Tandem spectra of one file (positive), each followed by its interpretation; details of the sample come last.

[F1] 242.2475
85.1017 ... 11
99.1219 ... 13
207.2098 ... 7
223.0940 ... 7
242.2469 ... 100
Ion formula C15H32NO+; adduct and structure open. Eluted at 454 s.

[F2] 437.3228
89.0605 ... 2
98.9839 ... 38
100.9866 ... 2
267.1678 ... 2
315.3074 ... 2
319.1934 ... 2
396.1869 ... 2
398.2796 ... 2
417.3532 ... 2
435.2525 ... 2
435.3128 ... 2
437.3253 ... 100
Tentative composition C24H46NaO5+. Another ion of the same compound would help confirm this. Eluted at 467 s.

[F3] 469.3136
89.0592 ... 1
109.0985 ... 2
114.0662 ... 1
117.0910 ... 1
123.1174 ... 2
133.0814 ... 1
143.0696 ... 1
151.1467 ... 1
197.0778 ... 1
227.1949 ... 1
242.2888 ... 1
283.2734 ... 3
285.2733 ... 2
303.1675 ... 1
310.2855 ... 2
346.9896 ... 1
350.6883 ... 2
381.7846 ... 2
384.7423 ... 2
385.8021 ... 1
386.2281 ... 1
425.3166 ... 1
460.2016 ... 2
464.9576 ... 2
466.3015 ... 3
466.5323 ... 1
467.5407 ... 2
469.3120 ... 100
Tentative composition C26H45O7+. This scan alone may not settle the call. Eluted at 451 s.

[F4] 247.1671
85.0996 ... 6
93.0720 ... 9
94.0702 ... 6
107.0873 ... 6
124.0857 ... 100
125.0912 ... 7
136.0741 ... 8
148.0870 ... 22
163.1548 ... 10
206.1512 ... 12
Tentative composition C12H19N6+. This scan alone may not settle the call. Eluted at 467 s.
Annotated peaks: 206.1512 C11H18N4+• | 148.0870 C8H10N3+ | 124.0857 C6H10N3+

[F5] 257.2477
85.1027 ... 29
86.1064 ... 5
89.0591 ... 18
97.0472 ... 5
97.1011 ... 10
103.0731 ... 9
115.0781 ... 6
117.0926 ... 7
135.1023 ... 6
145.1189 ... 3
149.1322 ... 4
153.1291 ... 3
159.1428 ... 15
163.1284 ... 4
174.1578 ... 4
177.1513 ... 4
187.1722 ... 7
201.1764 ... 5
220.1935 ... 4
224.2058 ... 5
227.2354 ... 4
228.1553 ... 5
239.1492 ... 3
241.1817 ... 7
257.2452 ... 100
Likely formula C16H32O2 ([M+H]+, ion C16H33O2+). Eluted at 457 s.

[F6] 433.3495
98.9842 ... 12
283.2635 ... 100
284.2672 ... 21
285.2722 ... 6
Likely 2-[2-[2-(2-hydroxyethoxy)ethoxy]ethoxy]ethyl hexadecanoate, CCCCCCCCCCCCCCCC(=O)OCCOCCOCCOCCO or a close isomer (C24H48O6, [M+H]+). Eluted at 460 s.
Annotated peaks: 283.2635 C18H35O2+
Possible structures for C24H48O6 [M+H]+ (probability): 2-[2-[2-(2-hydroxyethoxy)ethoxy]ethoxy]ethyl hexadecanoate, CCCCCCCCCCCCCCCC(=O)OCCOCCOCCOCCO: 80% | not listed: 20%

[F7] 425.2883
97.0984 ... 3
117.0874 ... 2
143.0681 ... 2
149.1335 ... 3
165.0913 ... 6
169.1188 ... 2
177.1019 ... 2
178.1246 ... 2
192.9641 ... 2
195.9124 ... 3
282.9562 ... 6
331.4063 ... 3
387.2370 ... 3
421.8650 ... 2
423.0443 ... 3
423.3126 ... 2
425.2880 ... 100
Tentative composition C22H42NaO6+. This scan alone may not settle the call. Eluted at 453 s.

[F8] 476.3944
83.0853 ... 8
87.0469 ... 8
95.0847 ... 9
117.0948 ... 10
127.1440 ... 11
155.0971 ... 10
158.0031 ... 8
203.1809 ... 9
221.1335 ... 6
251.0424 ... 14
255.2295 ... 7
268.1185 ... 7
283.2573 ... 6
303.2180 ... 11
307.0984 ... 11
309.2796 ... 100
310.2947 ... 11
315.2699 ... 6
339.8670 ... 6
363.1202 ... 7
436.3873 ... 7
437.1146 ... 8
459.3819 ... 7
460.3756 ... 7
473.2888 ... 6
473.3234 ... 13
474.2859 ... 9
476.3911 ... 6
Tentative composition C26H54NO6+. Some main peaks are unassigned, so the spectrum may be mixed. Eluted at 466 s.

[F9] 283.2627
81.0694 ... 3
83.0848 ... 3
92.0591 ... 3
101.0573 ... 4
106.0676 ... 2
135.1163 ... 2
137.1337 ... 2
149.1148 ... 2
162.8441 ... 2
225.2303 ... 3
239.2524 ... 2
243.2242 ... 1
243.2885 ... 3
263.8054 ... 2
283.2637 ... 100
Ion formula C18H35O2+; adduct and structure open. This scan alone may not settle the call. Eluted at 450 s.

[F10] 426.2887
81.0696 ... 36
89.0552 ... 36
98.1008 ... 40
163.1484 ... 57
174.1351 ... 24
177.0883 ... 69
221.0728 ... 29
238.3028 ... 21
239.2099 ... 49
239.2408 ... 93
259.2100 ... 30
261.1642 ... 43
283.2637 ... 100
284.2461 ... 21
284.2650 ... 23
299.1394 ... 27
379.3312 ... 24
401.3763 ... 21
Tentative composition C22H42NaO6+. What was isolated is the M+1 isotope of that ion. Eluted at 447 s.

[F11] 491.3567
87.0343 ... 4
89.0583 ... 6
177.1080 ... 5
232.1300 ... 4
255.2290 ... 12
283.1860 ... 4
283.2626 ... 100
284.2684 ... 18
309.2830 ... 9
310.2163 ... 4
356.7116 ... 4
Tentatively CCCCCCCCCCCCCCCC(=O)OCCOCCOCCOCCOCC(=O)O or a related isomer (C26H50O8, [M+H]+). This scan alone may not settle the call. Eluted at 450 s.
Annotated peaks: 283.2626 C18H35O2+
Possible structures for C26H50O8 [M+H]+ (probability): CCCCCCCCCCCCCCCC(=O)OCCOCCOCCOCCOCC(=O)O: 67% | not listed: 33%

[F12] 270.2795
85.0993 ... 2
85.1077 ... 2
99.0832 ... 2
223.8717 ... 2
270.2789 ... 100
Ion formula C17H36NO+; adduct and structure open. Eluted at 461 s.

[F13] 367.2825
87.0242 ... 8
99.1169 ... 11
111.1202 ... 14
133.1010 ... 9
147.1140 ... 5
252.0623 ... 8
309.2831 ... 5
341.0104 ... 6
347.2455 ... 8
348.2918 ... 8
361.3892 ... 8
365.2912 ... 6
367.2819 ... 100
Tentative composition C22H39O4+. This scan alone may not settle the call. Eluted at 462 s.

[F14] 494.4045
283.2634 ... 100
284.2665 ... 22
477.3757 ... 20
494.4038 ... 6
Ion formula C26H56NO7+; adduct and structure open. Some main peaks are unassigned, so the spectrum may be mixed. Eluted at 455 s.

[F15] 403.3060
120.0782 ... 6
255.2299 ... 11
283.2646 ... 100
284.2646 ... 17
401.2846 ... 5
Tentative composition C22H43O6+. Another ion of the same compound would help confirm this. Eluted at 454 s.

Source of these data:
Source: Homo sapiens
Instrument: maXis
Study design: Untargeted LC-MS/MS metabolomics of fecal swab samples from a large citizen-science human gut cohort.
Material: feces
Extract: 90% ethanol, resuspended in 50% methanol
Clinical group: unhealthy (not otherwise specified)
Dataset: AmericanGut3K dataset
Repository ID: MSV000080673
